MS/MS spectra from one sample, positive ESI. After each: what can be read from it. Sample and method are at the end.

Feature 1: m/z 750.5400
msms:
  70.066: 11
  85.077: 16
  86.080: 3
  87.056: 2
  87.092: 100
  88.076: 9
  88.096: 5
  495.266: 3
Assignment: Fragments with one fitting formula: 88.076 C4H10NO+, 87.092 C4H11N2+, 85.077 C4H9N2+. No formula scored well. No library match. Eluted at 597 s.

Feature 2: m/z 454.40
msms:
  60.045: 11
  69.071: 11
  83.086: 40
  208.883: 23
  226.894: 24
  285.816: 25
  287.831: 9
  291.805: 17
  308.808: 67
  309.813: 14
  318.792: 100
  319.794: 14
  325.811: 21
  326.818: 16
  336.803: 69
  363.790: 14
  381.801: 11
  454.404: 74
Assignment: Fragments with one fitting formula: 83.086 C6H11+. No formula scored well. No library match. Eluted at 600 s.

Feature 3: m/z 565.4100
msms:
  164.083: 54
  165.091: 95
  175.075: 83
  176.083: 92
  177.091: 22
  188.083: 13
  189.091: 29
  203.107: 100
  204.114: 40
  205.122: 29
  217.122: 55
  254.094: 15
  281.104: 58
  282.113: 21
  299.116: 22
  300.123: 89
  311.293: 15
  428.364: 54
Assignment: No formula scored well. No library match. Eluted at 602 s.

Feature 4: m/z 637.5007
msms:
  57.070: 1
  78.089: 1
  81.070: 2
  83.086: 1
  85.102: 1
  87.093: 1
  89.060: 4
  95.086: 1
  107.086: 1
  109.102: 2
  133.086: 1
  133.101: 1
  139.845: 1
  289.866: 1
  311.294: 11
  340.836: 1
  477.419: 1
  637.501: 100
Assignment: Fragments with one fitting formula: 133.101 C10H13+, 133.086 C6H13O3+, 109.102 C8H13+, 107.086 C8H11+, 95.086 C7H11+, 89.060 C4H9O2+, 83.086 C6H11+, 81.070 C6H9+, 57.070 C4H9+. Often a marker: 89.060 (polyethylene glycol unit); isomers are possible. No formula scored well. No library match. Eluted at 609 s.

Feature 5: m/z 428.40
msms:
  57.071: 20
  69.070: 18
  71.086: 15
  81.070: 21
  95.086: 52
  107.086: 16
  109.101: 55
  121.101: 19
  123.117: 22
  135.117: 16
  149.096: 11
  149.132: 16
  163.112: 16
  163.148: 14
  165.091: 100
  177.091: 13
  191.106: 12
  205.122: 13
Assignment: Fragments with one fitting formula: 163.148 C12H19+, 163.112 C11H15O+, 149.132 C11H17+, 149.096 C10H13O+, 135.117 C10H15+, 123.117 C9H15+, 121.101 C9H13+, 109.101 C8H13+, 107.086 C8H11+, 95.086 C7H11+, 81.070 C6H9+. No formula scored well. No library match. Eluted at 612 s.

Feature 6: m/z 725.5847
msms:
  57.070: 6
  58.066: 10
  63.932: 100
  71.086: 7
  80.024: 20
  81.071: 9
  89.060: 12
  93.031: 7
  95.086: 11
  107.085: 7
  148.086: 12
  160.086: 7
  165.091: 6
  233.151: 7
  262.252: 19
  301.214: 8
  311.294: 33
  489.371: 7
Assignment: Fragments with one fitting formula: 165.091 C10H13O2+, 107.085 C8H11+, 95.086 C7H11+, 89.060 C4H9O2+, 80.024 C3H2N3+, 71.086 C5H11+. No formula scored well. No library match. Eluted at 615 s.

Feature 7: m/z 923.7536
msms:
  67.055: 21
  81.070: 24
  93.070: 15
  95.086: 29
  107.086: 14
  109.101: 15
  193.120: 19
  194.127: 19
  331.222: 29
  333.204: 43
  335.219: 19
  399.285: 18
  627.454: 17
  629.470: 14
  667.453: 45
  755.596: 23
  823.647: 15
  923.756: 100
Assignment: Fragments with one fitting formula: 109.101 C8H13+, 107.086 C8H11+, 95.086 C7H11+, 93.070 C7H9+, 81.070 C6H9+, 67.055 C5H7+. No formula scored well. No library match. Eluted at 618 s.

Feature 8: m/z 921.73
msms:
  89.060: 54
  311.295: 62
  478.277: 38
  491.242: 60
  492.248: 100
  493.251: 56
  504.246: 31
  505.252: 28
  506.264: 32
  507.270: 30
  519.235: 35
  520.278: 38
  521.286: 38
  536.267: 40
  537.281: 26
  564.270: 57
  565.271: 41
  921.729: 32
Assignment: No formula scored well. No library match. Eluted at 627 s.

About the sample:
Organism: Euphorbiaceae
Instrument: Q-Exactive Plus
Preparation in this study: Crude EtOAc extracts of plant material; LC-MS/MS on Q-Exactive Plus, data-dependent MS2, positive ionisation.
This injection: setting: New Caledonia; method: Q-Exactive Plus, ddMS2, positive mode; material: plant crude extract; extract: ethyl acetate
Data set: New Caledonian Euphorbiaceae part2
